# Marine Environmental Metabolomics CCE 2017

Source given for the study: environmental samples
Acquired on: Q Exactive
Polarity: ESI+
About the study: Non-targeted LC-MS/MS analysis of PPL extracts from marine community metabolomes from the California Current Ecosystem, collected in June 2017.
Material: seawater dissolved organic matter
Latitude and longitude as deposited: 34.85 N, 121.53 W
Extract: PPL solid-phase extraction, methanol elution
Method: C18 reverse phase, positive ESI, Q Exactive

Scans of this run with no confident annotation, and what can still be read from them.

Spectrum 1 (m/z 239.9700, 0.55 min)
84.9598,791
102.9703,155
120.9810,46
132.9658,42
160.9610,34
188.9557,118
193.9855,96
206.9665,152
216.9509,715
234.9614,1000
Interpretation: Likely inorganic or metal-containing ion.

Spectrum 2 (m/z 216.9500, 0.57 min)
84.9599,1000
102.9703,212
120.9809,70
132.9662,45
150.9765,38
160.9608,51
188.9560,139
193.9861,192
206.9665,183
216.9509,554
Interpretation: Likely inorganic or metal-containing ion.

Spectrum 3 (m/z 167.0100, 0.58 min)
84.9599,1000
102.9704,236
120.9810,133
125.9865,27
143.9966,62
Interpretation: Likely calcium adduct ion: CaC3H8N2O2Na+.

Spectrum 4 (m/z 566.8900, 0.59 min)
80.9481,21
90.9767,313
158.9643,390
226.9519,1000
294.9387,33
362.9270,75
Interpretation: Likely inorganic or metal-containing ion.

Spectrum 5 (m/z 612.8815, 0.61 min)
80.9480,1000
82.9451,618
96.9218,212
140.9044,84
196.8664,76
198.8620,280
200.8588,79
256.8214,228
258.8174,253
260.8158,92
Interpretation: Likely inorganic or metal-containing ion.

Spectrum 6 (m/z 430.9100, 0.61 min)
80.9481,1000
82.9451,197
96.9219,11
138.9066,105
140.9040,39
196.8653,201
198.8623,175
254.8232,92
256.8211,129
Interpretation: Likely inorganic or metal-containing ion.

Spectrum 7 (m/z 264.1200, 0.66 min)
144.0656,21 C6H10NO3+
160.1124,22 C11H14N+
190.1229,15 C12H16NO+ loss of C2H2O3
204.1020,15 C12H14NO2+ loss of C2H4O2
204.1380,14
218.1180,16 C13H16NO2+ loss of CH2O2
220.1320,16
246.1113,74
246.1487,35
264.1235,1000 C14H18NO4+ (precursor)
Interpretation: Ion C14H18NO4+, likely [M+H]+ of C14H17NO4; structure open.

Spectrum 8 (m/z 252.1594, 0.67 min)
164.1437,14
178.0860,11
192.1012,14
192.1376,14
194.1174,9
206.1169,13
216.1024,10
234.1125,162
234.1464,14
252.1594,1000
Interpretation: Ion formula probably C14H22NO3+.

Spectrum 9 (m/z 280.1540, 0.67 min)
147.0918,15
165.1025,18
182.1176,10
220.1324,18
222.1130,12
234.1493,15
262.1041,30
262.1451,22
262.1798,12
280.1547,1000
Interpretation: The ion is C15H22NO4+. A better scan would help confirm this.

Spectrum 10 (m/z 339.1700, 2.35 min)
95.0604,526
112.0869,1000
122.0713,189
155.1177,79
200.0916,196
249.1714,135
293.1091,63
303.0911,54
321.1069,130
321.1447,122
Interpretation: Fragments with one fitting formula: 155.1177 C8H15N2O+, 122.0713 C6H8N3+, 112.0869 C5H10N3+, 95.0604 C5H7N2+.

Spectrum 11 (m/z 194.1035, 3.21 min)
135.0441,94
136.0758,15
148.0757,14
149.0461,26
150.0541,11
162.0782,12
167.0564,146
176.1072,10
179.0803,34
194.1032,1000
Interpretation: Likely siloxane background ion.

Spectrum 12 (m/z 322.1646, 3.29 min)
230.1539,45 C15H20NO+ loss of C2H4O4
244.0963,30 C14H14NO3+ loss of C3H10O2
258.1118,27 C15H16NO3+ loss of C2H8O2
276.1230,49 C15H18NO4+ loss of C2H6O
276.1591,42 C16H22NO3+ loss of CH2O2
290.1036,20
304.0820,27
304.1183,85
304.1550,63 C17H22NO4+ loss of H2O
322.1648,1000 C17H24NO5+ (precursor)
Interpretation: Ion C17H24NO5+, likely [M+H]+ of C17H23NO5; structure open.

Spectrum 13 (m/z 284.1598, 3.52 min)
156.0773,37 C6H10N3O2+
170.0926,99 C7H12N3O2+
222.1613,31
238.1062,29
240.1349,27 C11H18N3O3+ loss of C2H4O
240.1695,26
248.1403,63 C13H18N3O2+ loss of 2 H2O
266.1069,38
266.1502,259 C13H20N3O3+ loss of H2O
284.1602,1000 C13H22N3O4+ (precursor)
Interpretation: Ion formula probably C13H22N3O4+.

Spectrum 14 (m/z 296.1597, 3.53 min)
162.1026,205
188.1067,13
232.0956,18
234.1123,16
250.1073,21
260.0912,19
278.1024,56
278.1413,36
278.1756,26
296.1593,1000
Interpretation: Fragments with one fitting formula: 162.1026 C9H12N3+.

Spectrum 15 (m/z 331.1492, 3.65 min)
86.0601,1000 C4H8NO+
86.0965,203 C5H12N+
87.0441,355 C4H7O2+
104.0706,873 C4H10NO2+
130.0651,81 C9H8N+
132.0291,293 C4H6NO4+
144.0291,133 C5H6NO4+
200.0917,835 C9H14NO4+
218.1027,68 C9H16NO5+
313.1642,72
Interpretation: Ion C14H23N2O7+, likely [M+H]+ of C14H22N2O7; structure open.
Possible structures for C14H22N2O7 [M+H]+ (probability): CC(C)CC(NC(=O)C1OC1C(=O)O)C(=O)NCCCC(=O)O (in silico) 0.10 | CCC(C)C(NC(=O)C1OC1C(=O)O)C(=O)NCCCC(=O)O (in silico) 0.05 | other 0.85

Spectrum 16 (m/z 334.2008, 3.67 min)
84.0446,20 C4H6NO+
122.0600,108 C7H8NO+
146.0601,69 C9H8NO+
159.0919,30
176.1436,45 C12H18N+
188.0707,301 C11H10NO2+
205.0973,51
225.1026,22
316.1234,22
334.2013,1000 C19H28NO4+ (precursor)
Interpretation: Ion formula probably C19H28NO4+. A better scan would help confirm this.

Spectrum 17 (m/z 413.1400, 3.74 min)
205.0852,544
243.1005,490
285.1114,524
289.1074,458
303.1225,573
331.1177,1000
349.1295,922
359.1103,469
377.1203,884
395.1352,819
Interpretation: Likely calcium adduct ion: CaC14H31NO8S+. A better scan would help confirm this.

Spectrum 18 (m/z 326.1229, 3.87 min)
162.0914,196 C10H12NO+
206.0814,309 C11H12NO3+
248.0918,650 C13H14NO4+ loss of C2H6O3
262.1084,97 C14H16NO4+ loss of CH2O2 + H2O
266.1023,1000 C13H16NO5+ loss of C2H4O2
280.1186,94 C14H18NO5+ loss of CH2O2
290.1034,101 C15H16NO5+ loss of 2 H2O
308.1129,280 C15H18NO6+ loss of H2O
308.1494,104
326.1238,273 C15H20NO7+ (precursor)
Interpretation: [M+H]+ of C15H19NO7; a weak lead is O=C(O)CCCC(NC(Cc1ccc(O)cc1)C(=O)O)C(=O)O or something close to it.
Possible structures for C15H19NO7 [M+H]+ (probability): O=C(O)CCCC(NC(Cc1ccc(O)cc1)C(=O)O)C(=O)O 0.29 | CC(=O)OC(C)C(NC(Cc1ccc(O)cc1)C(=O)O)C(=O)O 0.18 | other 0.53

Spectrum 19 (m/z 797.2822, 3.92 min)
81.0337,301 C5H5O+
108.0444,125 C6H6NO+
109.0285,628 C6H5O2+
126.0549,294 C6H8NO2+
127.0390,535 C6H7O3+
150.0551,803 C8H8NO2+
168.0656,640 C8H10NO3+
210.0762,1000 C10H12NO4+
229.0709,189 C10H13O6+
246.0971,132 C10H16NO6+
Interpretation: Ion formula probably C32H49N2O21+.

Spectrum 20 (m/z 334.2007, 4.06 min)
190.1595,21 C13H20N+
272.2003,101 C18H26NO+ loss of CH2O3
281.1021,14
288.1255,26
298.1110,15
299.1108,16
316.1242,38
316.1572,27
316.1917,57 C19H26NO3+ loss of H2O
334.2013,1000 C19H28NO4+ (precursor)
Interpretation: Ion C19H28NO4+, likely [M+H]+ of C19H27NO4; structure open.

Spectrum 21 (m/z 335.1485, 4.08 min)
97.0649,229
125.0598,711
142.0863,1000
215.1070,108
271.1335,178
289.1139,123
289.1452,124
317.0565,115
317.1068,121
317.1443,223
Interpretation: The ion is C18H23O6+. A better scan would help confirm this.

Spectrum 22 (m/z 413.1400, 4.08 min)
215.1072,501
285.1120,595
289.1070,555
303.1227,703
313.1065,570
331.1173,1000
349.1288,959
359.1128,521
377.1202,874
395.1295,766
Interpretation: Likely calcium adduct ion: CaC14H31NO8S+. A better scan would help confirm this.

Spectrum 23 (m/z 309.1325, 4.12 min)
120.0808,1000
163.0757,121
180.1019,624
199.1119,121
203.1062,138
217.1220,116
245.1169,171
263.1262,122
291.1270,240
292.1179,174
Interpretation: Mass differences fit CH2O2 to 263.1262, CH2O2 + H2O to 245.1169, C6H10O4 to 163.0757. Fragments with one fitting formula: 120.0808 C8H10N+.

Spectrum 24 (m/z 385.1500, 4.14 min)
215.1073,507 C14H15O2+
229.1222,466 C15H17O2+
257.1168,609 C16H17O3+
261.1120,539 C15H17O4+
275.1277,594 C16H19O4+
285.1119,511 C17H17O4+
303.1223,1000 C17H19O5+ loss of CH6O4
321.1335,716 C17H21O6+ loss of CH2O2 + H2O
349.1285,850 C18H21O7+ loss of 2 H2O
367.1362,446
Interpretation: Ion C18H25O9+, likely [M+H]+ of C18H24O9; structure open.

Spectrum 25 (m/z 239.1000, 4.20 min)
161.0711,252 C9H9N2O+ loss of C2H6O3
161.0957,66
175.1121,63
179.0821,75 C9H11N2O2+ loss of C2H4O2
179.1059,89
203.1063,69
207.0770,120 C10H11N2O3+ loss of CH4O
221.0930,120 C11H13N2O3+ loss of H2O
221.1179,90
239.1033,1000 C11H15N2O4+ (precursor)
Interpretation: Ion C11H15N2O4+, likely [M+H]+ of C11H14N2O4; structure open.

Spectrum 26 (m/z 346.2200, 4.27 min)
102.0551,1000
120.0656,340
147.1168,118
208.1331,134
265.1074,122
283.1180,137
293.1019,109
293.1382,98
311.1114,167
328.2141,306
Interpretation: Fragments with one fitting formula: 147.1168 C11H15+, 120.0656 C4H10NO3+, 102.0551 C4H8NO2+.

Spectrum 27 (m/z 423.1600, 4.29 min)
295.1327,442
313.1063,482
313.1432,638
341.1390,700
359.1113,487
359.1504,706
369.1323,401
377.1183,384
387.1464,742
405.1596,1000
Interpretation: Mass differences fit C2H6O to 377.1183.

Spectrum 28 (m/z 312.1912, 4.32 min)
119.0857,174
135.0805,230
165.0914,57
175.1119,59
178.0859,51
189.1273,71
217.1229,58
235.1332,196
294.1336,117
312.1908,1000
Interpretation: Fragments with one fitting formula: 165.0914 C10H13O2+, 135.0805 C9H11O+, 119.0857 C9H11+. Formula candidates: C15H26N3O4+ 0.22.

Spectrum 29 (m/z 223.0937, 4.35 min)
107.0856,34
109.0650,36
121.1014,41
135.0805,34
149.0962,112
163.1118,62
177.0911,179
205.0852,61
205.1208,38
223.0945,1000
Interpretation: Ion formula probably C10H16NaO4+.

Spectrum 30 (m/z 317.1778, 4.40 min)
81.0701,128 C6H9+
93.0699,96 C7H9+
95.0856,88 C7H11+
107.0855,79 C8H11+
121.0648,66 C8H9O+
121.1012,56 C9H13+
123.1170,72 C9H15+
163.0756,53 C10H11O2+
173.1329,88 C13H17+
317.1788,1000 C16H29O4S+ (precursor)
Interpretation: Ion formula probably C16H29O4S+. This ion alone may not settle the call.

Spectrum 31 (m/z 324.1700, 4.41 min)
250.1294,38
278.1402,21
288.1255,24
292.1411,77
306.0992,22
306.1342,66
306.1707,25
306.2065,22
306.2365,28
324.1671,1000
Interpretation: Likely metal adduct ion.

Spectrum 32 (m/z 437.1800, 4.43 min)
327.1552,636
345.1342,735 C19H21O6+ loss of C3H8O3
355.1165,591 C20H19O6+ loss of C2H10O3
355.1552,816 C21H23O5+ loss of CH6O4
373.1246,877
373.1707,719
401.1223,598
401.1669,1000
419.1241,859
419.1837,795
Interpretation: Ion C22H29O9+, likely [M+H]+ of C22H28O9; structure open. A better scan would help confirm this.

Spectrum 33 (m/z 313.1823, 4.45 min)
141.0369,344 C7H9OS+
145.1013,293
157.0320,259 C7H9O2S+
159.1168,262 C12H15+
203.1068,348
249.1116,397
277.1068,249
295.1163,326
295.1732,460 C17H27O2S+ loss of H2O
313.1841,1000 C17H29O3S+ (precursor)
Interpretation: Ion formula probably C17H29O3S+. A better scan would help confirm this.

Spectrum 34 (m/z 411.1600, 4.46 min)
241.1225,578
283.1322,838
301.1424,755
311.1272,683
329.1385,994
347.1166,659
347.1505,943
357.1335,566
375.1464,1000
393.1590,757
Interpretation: Likely calcium adduct ion: CaC15H33NO7S+.
